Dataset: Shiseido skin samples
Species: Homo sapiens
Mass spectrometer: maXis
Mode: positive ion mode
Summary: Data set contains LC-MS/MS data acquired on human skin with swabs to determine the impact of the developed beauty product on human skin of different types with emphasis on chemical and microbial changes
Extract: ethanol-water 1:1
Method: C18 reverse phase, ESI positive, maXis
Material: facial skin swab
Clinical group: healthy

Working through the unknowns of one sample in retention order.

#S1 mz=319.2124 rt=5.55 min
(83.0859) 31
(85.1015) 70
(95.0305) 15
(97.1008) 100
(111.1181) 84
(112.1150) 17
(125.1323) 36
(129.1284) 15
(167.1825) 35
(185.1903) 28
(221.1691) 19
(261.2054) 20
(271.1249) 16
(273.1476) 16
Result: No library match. Tentative formulas, best first: C16H31O6+ (56% of fragment height); C17H27N4O2+ (67% of fragment height). By mass alone: 125.1323 C9H17+, 111.1181 C8H15+, 97.1008 C7H13+, 85.1015 C6H13+, 83.0859 C6H11+.

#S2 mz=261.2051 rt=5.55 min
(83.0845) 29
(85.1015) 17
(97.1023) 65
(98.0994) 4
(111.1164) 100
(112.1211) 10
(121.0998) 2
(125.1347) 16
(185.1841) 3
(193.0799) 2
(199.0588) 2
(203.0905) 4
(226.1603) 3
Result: Tentative composition C14H29O4+. Estimated probability 0.50.
Chance of each structure for C14H28O4 [M+H]+: O=C(CO)OCCCCCCCCCCCCO (in silico), p=14%; none of these, p=86%
Peak assignments: 111.1164 C8H15+ loss of C6H14O4; 97.1023 C7H13+ loss of C7H16O4; 85.1015 C6H13+ loss of C8H16O4; 83.0845 C6H11+ loss of C8H18O4

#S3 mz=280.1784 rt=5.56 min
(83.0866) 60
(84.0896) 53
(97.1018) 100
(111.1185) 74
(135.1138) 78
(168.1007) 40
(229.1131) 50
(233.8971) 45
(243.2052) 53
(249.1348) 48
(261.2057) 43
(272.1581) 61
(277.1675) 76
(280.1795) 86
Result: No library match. No confident formula. Precursor loses CH5N to 249.1348. By mass alone: 111.1185 C8H15+, 97.1018 C7H13+, 83.0866 C6H11+.

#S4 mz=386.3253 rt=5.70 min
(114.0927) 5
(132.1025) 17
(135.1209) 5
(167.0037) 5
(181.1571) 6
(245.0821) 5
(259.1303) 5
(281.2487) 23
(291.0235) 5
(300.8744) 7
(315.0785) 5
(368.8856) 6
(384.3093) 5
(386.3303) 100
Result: Tentative composition C22H44NO4+. A better scan would help confirm this.

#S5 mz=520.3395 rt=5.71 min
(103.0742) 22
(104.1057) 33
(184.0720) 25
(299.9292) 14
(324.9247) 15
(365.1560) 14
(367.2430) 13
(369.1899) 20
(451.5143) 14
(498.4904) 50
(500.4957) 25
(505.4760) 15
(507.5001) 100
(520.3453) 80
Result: Composition C26H51NO7P+; not identified further. A better scan would help confirm this. Much of the strong signal is not assigned to this ion.

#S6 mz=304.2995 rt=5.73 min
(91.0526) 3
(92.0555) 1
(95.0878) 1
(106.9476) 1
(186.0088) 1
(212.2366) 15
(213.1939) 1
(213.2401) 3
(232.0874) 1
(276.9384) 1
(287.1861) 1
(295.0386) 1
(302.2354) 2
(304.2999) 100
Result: Composition C21H38N+; not identified further. Likely class: Benzene and substituted derivatives. A better scan would help confirm this. Estimated probability 0.92.
Peak assignments: 304.2999 C21H38N+ (precursor); 212.2366 C14H30N+ loss of C7H8; 91.0526 C7H7+

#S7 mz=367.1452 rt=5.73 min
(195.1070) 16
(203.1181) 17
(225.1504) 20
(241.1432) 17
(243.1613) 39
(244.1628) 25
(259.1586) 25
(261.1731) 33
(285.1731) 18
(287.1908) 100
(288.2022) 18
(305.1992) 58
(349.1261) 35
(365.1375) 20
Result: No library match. No confident formula. Precursor loses SO3 to 287.1908.

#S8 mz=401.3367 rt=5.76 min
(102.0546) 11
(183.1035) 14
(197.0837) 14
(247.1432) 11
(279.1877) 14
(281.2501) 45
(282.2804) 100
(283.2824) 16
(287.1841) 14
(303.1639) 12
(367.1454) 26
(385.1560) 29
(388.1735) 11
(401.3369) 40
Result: [M+H]+ of C22H44N2O4; a weak lead is CCCCCCCCCCCCCCCC(=O)NCCN(CCO)CC(=O)O or something close to it. Likely class: Carboxylic acids and derivatives. A better scan would help confirm this. Estimated probability 0.57.
Chance of each structure for C22H44N2O4 [M+H]+: CCCCCCCCCCCCCCCC(=O)NCCN(CCO)CC(=O)O, p=57%; none of these, p=43%
Peak assignments: 401.3369 C22H45N2O4+ (precursor); 282.2804 C18H36NO+ loss of C4H9NO3; 281.2501 C18H33O2+ loss of C4H12N2O2; 183.1035 C10H15O3+; 102.0546 C4H8NO2+
